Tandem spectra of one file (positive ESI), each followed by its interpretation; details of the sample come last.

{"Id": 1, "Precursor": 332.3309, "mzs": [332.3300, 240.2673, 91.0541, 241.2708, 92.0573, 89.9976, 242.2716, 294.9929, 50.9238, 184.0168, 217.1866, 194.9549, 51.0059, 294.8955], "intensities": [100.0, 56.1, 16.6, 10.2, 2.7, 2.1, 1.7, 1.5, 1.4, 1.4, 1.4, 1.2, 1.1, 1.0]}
Tentatively Benzyl-dimethyl-tetradecylammonium, CCCCCCCCCCCCCC[N+](C)(C)Cc1ccccc1 or a related isomer (C23H42N, [M]+). This spectrum alone may not be enough to confirm it. Estimated probability 0.57. Elutes at 27.6 min. CE 15.
Chance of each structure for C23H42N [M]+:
- Benzyl-dimethyl-tetradecylammonium, CCCCCCCCCCCCCC[N+](C)(C)Cc1ccccc1 0.57
- not listed 0.43
Fragment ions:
- 91.0541: C7H7+
- 240.2673: C16H34N+
- 332.3300: precursor

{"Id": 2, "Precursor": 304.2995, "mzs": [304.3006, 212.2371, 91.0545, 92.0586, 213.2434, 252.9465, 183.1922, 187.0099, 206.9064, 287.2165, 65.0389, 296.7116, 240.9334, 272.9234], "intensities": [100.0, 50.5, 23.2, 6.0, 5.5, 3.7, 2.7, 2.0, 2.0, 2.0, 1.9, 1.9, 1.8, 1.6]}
Tentative composition C21H38N+. This spectrum alone may not be enough to confirm it. Estimated probability 0.70. Elutes at 27.7 min. CE 15.
Chance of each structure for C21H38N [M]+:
- Benzododecinium, CCCCCCCCCCCC[N+](C)(C)Cc1ccccc1 0.54
- not listed 0.46
Fragment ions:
- 91.0545: C7H7+
- 212.2371: C14H30N+
- 304.3006: precursor

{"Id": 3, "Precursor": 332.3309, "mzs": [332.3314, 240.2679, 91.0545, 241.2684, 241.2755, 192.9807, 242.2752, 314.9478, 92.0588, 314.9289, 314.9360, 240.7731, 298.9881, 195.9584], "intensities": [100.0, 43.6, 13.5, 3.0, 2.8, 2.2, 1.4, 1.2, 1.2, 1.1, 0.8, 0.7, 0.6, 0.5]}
Tentatively Benzyl-dimethyl-tetradecylammonium, CCCCCCCCCCCCCC[N+](C)(C)Cc1ccccc1 or a related isomer (C23H42N, [M]+). Estimated probability 0.58. Elutes at 27.7 min. CE 15.
Chance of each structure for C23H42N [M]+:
- Benzyl-dimethyl-tetradecylammonium, CCCCCCCCCCCCCC[N+](C)(C)Cc1ccccc1 0.58
- not listed 0.42
Fragment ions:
- 91.0545: C7H7+
- 240.2679: C16H34N+
- 332.3314: precursor

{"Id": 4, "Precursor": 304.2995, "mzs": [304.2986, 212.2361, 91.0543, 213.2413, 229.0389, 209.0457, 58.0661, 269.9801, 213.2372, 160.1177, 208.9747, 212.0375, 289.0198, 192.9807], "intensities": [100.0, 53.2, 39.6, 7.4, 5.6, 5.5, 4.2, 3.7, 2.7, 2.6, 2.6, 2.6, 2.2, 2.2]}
Tentative composition C21H38N+. This spectrum alone may not be enough to confirm it. Estimated probability 0.68. Elutes at 27.7 min. CE 15.
Chance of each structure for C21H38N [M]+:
- Benzododecinium, CCCCCCCCCCCC[N+](C)(C)Cc1ccccc1 0.54
- not listed 0.46
Fragment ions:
- 58.0661: C3H8N+
- 91.0543: C7H7+
- 212.2361: C14H30N+
- 304.2986: precursor

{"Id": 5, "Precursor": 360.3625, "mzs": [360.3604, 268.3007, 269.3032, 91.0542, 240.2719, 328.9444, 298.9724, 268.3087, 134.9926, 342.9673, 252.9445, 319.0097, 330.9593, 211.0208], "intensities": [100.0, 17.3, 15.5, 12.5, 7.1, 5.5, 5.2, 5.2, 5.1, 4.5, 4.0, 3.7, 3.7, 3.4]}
Tentatively Cetalkonium, CCCCCCCCCCCCCCCC[N+](C)(C)Cc1ccccc1 or a related isomer (C25H46N, [M]+). Elutes at 27.7 min. CE 15.

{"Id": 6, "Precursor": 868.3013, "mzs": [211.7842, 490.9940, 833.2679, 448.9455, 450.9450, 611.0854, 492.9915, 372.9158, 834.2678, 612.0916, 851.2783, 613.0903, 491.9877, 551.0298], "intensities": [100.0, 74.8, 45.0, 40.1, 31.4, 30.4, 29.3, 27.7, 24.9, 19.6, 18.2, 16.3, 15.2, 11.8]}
Losses from the precursor: NH3 to 851.2783, H2O + NH3 to 833.2679. Elutes at 27.7 min. CE 15.

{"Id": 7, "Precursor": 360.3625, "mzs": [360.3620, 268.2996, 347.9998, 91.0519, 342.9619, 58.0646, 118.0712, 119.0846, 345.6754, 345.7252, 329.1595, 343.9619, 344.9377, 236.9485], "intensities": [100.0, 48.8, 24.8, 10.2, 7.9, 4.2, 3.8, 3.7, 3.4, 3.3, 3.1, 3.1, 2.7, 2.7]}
Tentatively Cetalkonium, CCCCCCCCCCCCCCCC[N+](C)(C)Cc1ccccc1 or a related isomer (C25H46N, [M]+). Estimated probability 0.54. Elutes at 27.7 min. CE 15.
Chance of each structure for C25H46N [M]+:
- Cetalkonium, CCCCCCCCCCCCCCCC[N+](C)(C)Cc1ccccc1 0.54
- not listed 0.46
Fragment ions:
- 58.0646: C3H8N+
- 119.0846: C9H11+
- 268.2996: C18H38N+
- 360.3620: precursor

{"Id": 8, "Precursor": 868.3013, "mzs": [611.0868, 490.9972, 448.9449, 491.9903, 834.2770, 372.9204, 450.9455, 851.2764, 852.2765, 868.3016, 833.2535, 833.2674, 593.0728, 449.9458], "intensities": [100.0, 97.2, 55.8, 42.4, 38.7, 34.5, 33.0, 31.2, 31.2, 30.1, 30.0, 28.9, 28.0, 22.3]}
Losses from the precursor: NH3 to 851.2764, H2O + NH3 to 833.2674. Elutes at 27.7 min. CE 15.

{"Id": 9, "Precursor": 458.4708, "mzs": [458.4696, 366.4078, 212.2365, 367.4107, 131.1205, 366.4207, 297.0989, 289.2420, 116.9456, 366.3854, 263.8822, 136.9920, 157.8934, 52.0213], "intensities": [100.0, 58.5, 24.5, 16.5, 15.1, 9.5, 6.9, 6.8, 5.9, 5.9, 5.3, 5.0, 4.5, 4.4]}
Tentatively benzyl-didodecyl-methylazanium, CCCCCCCCCCCC[N+](C)(CCCCCCCCCCCC)Cc1ccccc1 or a related isomer (C32H60N, [M]+). Estimated probability 0.51. Elutes at 27.8 min. CE 15.
Chance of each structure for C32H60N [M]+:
- benzyl-didodecyl-methylazanium, CCCCCCCCCCCC[N+](C)(CCCCCCCCCCCC)Cc1ccccc1 0.51
- benzyl-propyl-di(undecyl)azanium, CCCCCCCCCCC[N+](CCC)(CCCCCCCCCCC)Cc1ccccc1 0.04
- not listed 0.45
Fragment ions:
- 212.2365: C14H30N+
- 366.4078: C25H52N+
- 458.4696: precursor

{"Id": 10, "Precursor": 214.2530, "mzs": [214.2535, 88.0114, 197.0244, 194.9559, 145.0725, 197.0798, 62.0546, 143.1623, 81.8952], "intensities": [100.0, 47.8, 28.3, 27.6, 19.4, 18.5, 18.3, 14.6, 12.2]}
Tentative composition C14H32N+. Much of the strong signal is not assigned to this ion. Elutes at 27.8 min. CE 15.

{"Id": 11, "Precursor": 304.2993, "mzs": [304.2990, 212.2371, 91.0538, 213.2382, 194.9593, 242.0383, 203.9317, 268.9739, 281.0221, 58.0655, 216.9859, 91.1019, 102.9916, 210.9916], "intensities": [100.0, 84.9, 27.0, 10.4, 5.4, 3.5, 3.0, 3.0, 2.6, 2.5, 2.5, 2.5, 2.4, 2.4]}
Tentatively Benzododecinium, CCCCCCCCCCCC[N+](C)(C)Cc1ccccc1 or a related isomer (C21H38N, [M]+). This spectrum alone may not be enough to confirm it. Estimated probability 0.64. Elutes at 27.8 min. CE 15.
Chance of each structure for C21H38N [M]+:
- Benzododecinium, CCCCCCCCCCCC[N+](C)(C)Cc1ccccc1 0.64
- not listed 0.36
Fragment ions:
- 91.0538: C7H7+
- 212.2371: C14H30N+
- 304.2990: precursor

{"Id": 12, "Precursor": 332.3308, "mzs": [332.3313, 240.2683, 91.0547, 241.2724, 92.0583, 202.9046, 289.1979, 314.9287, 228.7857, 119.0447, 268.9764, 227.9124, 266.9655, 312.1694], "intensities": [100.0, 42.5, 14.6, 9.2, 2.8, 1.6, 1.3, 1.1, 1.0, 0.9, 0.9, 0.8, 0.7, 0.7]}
Tentatively Benzyl-dimethyl-tetradecylammonium, CCCCCCCCCCCCCC[N+](C)(C)Cc1ccccc1 or a related isomer (C23H42N, [M]+). This spectrum alone may not be enough to confirm it. Estimated probability 0.60. Elutes at 27.8 min. CE 15.
Chance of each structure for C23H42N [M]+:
- Benzyl-dimethyl-tetradecylammonium, CCCCCCCCCCCCCC[N+](C)(C)Cc1ccccc1 0.60
- not listed 0.40
Fragment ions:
- 91.0547: C7H7+
- 240.2683: C16H34N+
- 332.3313: precursor

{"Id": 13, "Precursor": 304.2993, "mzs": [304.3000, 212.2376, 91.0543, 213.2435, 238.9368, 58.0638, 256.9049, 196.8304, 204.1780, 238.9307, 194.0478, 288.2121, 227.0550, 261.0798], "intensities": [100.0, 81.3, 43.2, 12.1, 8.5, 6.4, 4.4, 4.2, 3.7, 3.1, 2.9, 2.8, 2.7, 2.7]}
Tentative composition C21H38N+. This spectrum alone may not be enough to confirm it. Estimated probability 0.69. Elutes at 27.8 min. CE 15.
Chance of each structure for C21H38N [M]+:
- Benzododecinium, CCCCCCCCCCCC[N+](C)(C)Cc1ccccc1 0.54
- not listed 0.46
Fragment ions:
- 58.0638: C3H8N+
- 91.0543: C7H7+
- 212.2376: C14H30N+
- 304.3000: precursor

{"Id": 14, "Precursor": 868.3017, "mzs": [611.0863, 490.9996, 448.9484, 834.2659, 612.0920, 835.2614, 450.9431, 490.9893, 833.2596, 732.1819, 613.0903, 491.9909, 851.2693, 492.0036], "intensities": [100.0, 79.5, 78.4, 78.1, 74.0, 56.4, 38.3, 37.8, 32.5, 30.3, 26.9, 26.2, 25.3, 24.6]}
Losses from the precursor: NH3 to 851.2693, H2O + NH3 to 833.2596. Elutes at 27.9 min. CE 15.

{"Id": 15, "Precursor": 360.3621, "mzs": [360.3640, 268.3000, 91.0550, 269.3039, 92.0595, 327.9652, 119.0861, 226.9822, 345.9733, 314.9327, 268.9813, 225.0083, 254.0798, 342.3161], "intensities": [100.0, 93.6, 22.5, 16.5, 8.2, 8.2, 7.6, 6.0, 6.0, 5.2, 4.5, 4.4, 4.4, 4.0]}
Tentatively Cetalkonium, CCCCCCCCCCCCCCCC[N+](C)(C)Cc1ccccc1 or a related isomer (C25H46N, [M]+). This scan alone may not settle the call. Estimated probability 0.51. Elutes at 27.9 min. CE 15.
Chance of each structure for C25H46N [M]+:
- Cetalkonium, CCCCCCCCCCCCCCCC[N+](C)(C)Cc1ccccc1 0.51
- not listed 0.49
Fragment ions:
- 91.0550: C7H7+
- 119.0861: C9H11+
- 268.3000: C18H38N+
- 360.3640: precursor

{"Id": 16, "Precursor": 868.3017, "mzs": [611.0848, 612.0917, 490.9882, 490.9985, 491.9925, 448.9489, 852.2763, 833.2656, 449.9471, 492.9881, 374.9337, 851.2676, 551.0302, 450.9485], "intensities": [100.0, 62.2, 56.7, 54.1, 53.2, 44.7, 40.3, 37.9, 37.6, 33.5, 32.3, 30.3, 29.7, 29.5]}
Losses from the precursor: NH3 to 851.2676, H2O + NH3 to 833.2656. Elutes at 27.9 min. CE 15.

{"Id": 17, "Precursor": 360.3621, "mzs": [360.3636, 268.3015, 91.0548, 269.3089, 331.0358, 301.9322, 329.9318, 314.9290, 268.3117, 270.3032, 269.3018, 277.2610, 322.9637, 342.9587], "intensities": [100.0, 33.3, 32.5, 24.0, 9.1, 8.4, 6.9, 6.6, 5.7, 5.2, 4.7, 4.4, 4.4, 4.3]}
Tentatively Cetalkonium, CCCCCCCCCCCCCCCC[N+](C)(C)Cc1ccccc1 or a related isomer (C25H46N, [M]+). Estimated probability 0.54. Elutes at 27.9 min. CE 15.
Chance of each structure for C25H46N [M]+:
- Cetalkonium, CCCCCCCCCCCCCCCC[N+](C)(C)Cc1ccccc1 0.54
- not listed 0.46
Fragment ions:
- 91.0548: C7H7+
- 268.3015: C18H38N+
- 360.3636: precursor

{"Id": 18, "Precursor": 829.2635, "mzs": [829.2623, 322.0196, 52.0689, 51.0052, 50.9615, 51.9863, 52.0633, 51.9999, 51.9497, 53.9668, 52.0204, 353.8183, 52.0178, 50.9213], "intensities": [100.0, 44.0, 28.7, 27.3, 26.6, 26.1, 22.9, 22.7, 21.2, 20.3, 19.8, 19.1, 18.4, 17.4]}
No confident match or formula. Elutes at 27.9 min. CE 15.

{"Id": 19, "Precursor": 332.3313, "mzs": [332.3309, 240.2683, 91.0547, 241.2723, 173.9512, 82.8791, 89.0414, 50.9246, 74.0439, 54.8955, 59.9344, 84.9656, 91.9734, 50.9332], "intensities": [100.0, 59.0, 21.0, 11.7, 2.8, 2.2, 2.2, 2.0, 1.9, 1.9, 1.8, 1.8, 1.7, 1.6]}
Tentative formulas, best first: C23H42N+ (32% of fragment height). Elutes at 28.0 min. CE 15.

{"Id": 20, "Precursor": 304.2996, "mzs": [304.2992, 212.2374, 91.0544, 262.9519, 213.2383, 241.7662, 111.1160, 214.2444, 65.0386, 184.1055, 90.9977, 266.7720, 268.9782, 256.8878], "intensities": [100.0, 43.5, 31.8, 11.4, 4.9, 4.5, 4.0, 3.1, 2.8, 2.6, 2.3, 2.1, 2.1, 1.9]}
Tentative formulas, best first: C21H38N+ (38% of fragment height). Elutes at 28.0 min. CE 15.

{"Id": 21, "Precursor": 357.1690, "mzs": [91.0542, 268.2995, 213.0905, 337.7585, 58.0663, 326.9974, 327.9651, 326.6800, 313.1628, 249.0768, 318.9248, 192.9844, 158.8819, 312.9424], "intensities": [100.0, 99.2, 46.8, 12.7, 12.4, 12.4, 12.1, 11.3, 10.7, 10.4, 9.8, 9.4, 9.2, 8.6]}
Tentative composition C21H25O5+. Much of the strong signal is not assigned to this ion. Elutes at 28.0 min. CE 15.

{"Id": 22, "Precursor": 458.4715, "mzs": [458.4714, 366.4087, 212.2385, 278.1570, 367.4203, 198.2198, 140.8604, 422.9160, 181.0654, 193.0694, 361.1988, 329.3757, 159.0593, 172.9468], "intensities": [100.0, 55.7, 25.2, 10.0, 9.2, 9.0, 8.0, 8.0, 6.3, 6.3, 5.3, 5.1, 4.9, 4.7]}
Likely formula C32H60N ([M]+, ion C32H60N+). Estimated probability 0.74. Elutes at 28.0 min. CE 15.
Chance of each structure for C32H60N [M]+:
- benzyl-didodecyl-methylazanium, CCCCCCCCCCCC[N+](C)(CCCCCCCCCCCC)Cc1ccccc1 0.38
- benzyl-dimethyl-tricosylazanium, CCCCCCCCCCCCCCCCCCCCCCC[N+](C)(C)Cc1ccccc1 0.16
- not listed 0.46
Fragment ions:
- 198.2198: C13H28N+
- 212.2385: C14H30N+
- 366.4087: C25H52N+
- 458.4714: precursor

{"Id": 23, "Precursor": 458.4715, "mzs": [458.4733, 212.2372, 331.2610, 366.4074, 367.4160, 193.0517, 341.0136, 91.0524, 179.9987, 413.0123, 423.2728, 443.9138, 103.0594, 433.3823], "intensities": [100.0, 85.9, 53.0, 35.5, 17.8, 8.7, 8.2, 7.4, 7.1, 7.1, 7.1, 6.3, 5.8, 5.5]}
Likely formula C32H60N ([M]+, ion C32H60N+). Estimated probability 0.79. Elutes at 28.0 min. CE 15.
Chance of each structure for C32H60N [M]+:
- benzyl-didodecyl-methylazanium, CCCCCCCCCCCC[N+](C)(CCCCCCCCCCCC)Cc1ccccc1 0.46
- benzyl-dimethyl-tricosylazanium, CCCCCCCCCCCCCCCCCCCCCCC[N+](C)(C)Cc1ccccc1 0.19
- not listed 0.35
Fragment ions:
- 91.0524: C7H7+
- 212.2372: C14H30N+
- 366.4074: C25H52N+
- 458.4733: precursor

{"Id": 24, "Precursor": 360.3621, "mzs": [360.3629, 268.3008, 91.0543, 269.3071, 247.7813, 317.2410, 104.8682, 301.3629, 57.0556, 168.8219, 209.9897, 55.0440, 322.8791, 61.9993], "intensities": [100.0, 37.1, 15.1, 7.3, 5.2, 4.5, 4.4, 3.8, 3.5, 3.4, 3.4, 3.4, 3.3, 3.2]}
Tentatively Cetalkonium, CCCCCCCCCCCCCCCC[N+](C)(C)Cc1ccccc1 or a related isomer (C25H46N, [M]+). Likely class: Benzene and substituted derivatives. Estimated probability 0.62. Elutes at 28.1 min. CE 15.
Chance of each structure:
- Cetalkonium, CCCCCCCCCCCCCCCC[N+](C)(C)Cc1ccccc1 as [M]+ 0.62
- N-benzyloctadecan-1-amine, CCCCCCCCCCCCCCCCCCNCc1ccccc1 as [M+H]+ 0.03
- not listed 0.35
Fragment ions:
- 91.0543: C7H7+
- 268.3008: C18H38N+
- 360.3629: precursor

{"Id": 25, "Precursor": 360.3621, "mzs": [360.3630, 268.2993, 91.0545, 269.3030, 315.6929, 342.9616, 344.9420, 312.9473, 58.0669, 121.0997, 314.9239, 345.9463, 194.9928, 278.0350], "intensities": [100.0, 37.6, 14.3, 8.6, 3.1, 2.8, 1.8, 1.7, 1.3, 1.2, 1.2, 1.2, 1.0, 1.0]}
Tentatively Cetalkonium, CCCCCCCCCCCCCCCC[N+](C)(C)Cc1ccccc1 or a related isomer (C25H46N, [M]+). This scan alone may not settle the call. Estimated probability 0.58. Elutes at 28.1 min. CE 15.
Chance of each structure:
- Cetalkonium, CCCCCCCCCCCCCCCC[N+](C)(C)Cc1ccccc1 as [M]+ 0.58
- N-benzyloctadecan-1-amine, CCCCCCCCCCCCCCCCCCNCc1ccccc1 as [M+H]+ 0.03
- not listed 0.39
Fragment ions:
- 91.0545: C7H7+
- 268.2993: C18H38N+
- 360.3630: precursor

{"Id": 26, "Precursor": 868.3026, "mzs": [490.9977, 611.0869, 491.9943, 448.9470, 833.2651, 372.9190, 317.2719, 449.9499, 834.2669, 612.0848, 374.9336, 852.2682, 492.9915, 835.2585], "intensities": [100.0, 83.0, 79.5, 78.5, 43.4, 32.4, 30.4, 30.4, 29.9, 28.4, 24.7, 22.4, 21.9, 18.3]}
Losses from the precursor: H2O + NH3 to 833.2651. Elutes at 28.1 min. CE 15.

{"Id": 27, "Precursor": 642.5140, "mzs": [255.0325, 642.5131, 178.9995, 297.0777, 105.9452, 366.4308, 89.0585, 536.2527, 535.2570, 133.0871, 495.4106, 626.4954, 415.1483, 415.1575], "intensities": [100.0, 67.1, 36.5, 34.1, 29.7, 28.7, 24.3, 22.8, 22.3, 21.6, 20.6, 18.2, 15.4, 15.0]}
Unknown. Elutes at 28.1 min. CE 15.

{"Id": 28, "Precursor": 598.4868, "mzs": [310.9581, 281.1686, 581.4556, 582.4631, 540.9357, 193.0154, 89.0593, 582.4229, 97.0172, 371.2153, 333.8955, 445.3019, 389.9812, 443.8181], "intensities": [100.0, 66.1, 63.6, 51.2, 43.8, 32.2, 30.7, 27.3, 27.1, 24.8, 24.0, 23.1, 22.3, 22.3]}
Losses from the precursor: NH3 to 581.4556. Elutes at 28.1 min. CE 15.

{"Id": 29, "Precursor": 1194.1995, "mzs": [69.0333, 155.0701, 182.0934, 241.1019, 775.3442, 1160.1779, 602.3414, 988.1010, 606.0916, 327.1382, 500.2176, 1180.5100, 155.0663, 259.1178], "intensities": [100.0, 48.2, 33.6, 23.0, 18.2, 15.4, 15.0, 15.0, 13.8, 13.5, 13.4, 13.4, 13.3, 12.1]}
Likely multiply charged ion. Another ion of the same compound would help confirm this. Estimated probability 0.90. The spectrum may be mixed. Elutes at 28.1 min. CE 15.

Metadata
Acquired on: Waters SYNAPT G2-S
